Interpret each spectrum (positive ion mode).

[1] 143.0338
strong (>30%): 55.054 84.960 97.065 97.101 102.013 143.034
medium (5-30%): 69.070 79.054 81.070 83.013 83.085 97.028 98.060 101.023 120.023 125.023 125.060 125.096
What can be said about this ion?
Low-mass fragments fit 101.023 C4H5O3+, 83.013 C4H3O2+, 55.054 C4H7+. Retention time: 2.1 min.

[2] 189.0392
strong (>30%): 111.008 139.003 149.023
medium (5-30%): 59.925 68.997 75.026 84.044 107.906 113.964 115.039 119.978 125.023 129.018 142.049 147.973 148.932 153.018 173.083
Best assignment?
Low-mass fragments fit 115.039 C5H7O3+, 111.008 C5H3O3+. Retention time: 2.1 min.

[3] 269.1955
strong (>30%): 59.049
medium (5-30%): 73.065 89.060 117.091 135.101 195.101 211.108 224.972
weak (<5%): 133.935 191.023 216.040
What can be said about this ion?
Low-mass fragments fit 135.101 C6H15O3+, 59.049 C3H7O+. Retention time: 2.1 min.

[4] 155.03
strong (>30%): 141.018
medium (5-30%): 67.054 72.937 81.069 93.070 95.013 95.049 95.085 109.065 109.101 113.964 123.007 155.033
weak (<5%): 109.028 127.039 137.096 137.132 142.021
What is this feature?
No annotation. Retention time: 2.1 min.

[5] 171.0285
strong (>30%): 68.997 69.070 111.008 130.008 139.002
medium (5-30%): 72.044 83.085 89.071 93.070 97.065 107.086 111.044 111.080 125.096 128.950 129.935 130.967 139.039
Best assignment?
Low-mass fragments fit 111.008 C5H3O3+. Retention time: 2.2 min.

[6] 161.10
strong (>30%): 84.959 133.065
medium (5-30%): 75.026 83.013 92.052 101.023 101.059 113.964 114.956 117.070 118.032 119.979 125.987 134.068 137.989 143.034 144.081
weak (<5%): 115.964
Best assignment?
No annotation. Retention time: 2.2 min.

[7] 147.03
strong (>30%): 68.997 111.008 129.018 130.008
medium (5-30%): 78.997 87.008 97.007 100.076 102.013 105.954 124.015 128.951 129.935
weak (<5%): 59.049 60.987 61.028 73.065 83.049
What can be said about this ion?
Low-mass fragments fit 87.008 C3H3O3+. Retention time: 2.2 min.

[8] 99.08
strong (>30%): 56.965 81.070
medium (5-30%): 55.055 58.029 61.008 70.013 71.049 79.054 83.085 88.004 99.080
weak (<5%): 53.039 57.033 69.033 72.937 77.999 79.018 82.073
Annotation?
Low-mass fragments fit 83.085 C6H11+, 81.070 C6H9+, 55.055 C4H7+. Retention time: 2.2 min.

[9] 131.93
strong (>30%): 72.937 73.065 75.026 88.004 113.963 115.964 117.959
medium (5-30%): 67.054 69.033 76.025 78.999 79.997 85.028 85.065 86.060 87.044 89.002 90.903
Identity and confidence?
Likely inorganic or metal-containing ion. Estimated probability 0.80. Retention time: 2.2 min.

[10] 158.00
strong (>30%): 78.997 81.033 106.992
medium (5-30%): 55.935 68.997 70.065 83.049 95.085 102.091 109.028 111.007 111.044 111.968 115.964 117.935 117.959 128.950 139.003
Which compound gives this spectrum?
Unknown. Retention time: 2.2 min.

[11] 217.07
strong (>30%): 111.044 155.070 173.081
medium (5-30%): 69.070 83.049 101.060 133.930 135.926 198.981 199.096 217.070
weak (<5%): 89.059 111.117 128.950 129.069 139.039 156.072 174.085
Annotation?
Low-mass fragments fit 69.070 C5H9+. Retention time: 2.2 min.

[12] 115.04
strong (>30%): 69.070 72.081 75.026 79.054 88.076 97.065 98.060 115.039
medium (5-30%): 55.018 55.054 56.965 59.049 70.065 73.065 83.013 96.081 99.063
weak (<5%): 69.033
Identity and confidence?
Low-mass fragments fit 83.013 C4H3O2+, 59.049 C3H7O+, 55.054 C4H7+, 55.018 C3H3O+. Retention time: 2.2 min.

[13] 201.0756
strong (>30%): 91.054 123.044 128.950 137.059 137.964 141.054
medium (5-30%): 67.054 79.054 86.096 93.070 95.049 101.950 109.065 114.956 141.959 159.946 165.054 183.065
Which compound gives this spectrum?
Low-mass fragments fit 93.070 C7H9+, 91.054 C7H7+, 79.054 C6H7+, 67.054 C5H7+. Possible markers: 91.054 (benzyl or tropylium). Retention time: 2.3 min.

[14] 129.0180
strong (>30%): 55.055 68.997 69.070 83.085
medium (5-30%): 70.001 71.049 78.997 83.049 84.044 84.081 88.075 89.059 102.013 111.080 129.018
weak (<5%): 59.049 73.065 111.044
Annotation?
No annotation. Retention time: 2.3 min.

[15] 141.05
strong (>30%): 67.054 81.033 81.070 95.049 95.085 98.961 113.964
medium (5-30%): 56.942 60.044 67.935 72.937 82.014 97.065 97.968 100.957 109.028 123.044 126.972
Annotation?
Unknown. Retention time: 2.3 min.

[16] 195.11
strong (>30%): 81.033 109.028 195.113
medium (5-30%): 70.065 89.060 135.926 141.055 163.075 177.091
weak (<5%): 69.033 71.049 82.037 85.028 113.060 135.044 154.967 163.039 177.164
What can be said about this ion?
Low-mass fragments fit 89.060 C4H9O2+, 70.065 C4H8N+. Retention time: 2.3 min.

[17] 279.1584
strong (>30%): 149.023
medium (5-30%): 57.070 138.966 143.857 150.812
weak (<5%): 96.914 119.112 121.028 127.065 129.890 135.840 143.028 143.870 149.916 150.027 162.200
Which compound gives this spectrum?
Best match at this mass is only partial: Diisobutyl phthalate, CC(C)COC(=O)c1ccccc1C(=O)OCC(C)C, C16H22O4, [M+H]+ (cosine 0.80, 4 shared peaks). Low-mass fragments fit 57.070 C4H9+. Retention time: 2.4 min.

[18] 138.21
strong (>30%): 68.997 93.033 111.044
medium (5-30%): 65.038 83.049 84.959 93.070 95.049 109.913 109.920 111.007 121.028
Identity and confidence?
No annotation. Retention time: 2.4 min.

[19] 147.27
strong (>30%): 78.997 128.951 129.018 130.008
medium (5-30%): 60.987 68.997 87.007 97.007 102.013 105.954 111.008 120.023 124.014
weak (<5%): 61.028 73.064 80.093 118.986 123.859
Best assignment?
Unknown. Retention time: 2.4 min.

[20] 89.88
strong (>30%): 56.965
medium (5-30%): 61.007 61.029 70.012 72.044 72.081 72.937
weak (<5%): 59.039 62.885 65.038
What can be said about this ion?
No annotation. Retention time: 2.4 min.

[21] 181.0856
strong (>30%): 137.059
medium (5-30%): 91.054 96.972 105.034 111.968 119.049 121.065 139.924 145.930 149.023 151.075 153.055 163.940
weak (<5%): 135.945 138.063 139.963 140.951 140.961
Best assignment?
Low-mass fragments fit 91.054 C7H7+. Retention time: 2.4 min.

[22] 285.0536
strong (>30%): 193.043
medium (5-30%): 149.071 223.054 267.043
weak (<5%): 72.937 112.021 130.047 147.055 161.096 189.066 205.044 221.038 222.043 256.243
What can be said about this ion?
No confident match or formula. Retention time: 2.5 min.

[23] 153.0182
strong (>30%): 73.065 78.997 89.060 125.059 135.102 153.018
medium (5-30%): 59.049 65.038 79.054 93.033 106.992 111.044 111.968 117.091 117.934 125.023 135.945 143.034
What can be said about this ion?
Low-mass fragments fit 65.038 C5H5+. Retention time: 2.5 min.

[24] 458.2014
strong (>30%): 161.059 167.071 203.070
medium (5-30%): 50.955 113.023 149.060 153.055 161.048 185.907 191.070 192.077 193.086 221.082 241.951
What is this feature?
Unassigned. Retention time: 2.5 min.

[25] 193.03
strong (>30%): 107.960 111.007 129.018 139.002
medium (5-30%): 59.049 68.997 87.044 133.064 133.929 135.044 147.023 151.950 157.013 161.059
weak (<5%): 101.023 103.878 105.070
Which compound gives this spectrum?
Unknown. Retention time: 2.5 min.

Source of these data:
The study covers: Bacteria, Fungi
Acquired on: Q Exactive Plus
Study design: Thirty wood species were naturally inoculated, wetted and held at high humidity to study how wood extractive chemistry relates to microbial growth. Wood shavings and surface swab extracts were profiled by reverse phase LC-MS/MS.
Method: reverse phase LC-MS/MS, Q Exactive Plus
Material: wood shavings extract
Extract: 50% methanol soak
Data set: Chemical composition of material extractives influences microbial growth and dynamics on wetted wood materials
Keywords: metabolomics, built environment, wood
